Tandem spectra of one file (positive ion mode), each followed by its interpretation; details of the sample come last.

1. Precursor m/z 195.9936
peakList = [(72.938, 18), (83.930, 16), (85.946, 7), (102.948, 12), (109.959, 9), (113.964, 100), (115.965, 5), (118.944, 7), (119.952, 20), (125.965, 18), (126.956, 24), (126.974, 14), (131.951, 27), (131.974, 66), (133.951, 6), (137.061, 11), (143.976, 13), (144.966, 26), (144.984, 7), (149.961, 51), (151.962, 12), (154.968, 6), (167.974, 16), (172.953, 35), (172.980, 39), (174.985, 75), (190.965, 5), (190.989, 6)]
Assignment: Likely inorganic or metal-containing ion. (p = 0.65). Retention time: 110 s.

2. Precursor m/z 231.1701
peakList = [(72.045, 9, "C3H6NO+"), (72.082, 10, "C4H10N+"), (84.960, 5), (86.096, 100, "C5H12N+"), (90.056, 11, "C3H8NO2+"), (118.050, 70, "C4H8NO3+")]
Assignment: Likely formula C11H22N2O3 ([M+H]+, ion C11H23N2O3+). (p = 0.87). Retention time: 110 s.

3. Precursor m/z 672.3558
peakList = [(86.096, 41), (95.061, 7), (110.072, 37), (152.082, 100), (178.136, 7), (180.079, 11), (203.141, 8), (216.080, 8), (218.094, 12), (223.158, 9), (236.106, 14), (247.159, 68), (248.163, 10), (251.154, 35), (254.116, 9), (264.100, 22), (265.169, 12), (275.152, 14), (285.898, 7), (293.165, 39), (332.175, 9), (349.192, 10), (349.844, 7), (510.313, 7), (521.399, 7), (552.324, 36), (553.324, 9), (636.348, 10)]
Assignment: By mass alone: 95.061 C5H7N2+, 86.096 C5H12N+. Often a marker: 86.096 (leucine or isoleucine immonium); isomers are possible. No formula scored well. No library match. Retention time: 118 s.

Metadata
Sample origin: Homo sapiens
MS platform: Q Exactive
Preparation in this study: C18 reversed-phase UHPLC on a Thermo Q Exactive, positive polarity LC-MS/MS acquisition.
Sample: method: C18 RP-UHPLC, positive mode, Q Exactive; material: blood plasma
Dataset: ONR HumanStudy
Tags: Sleep
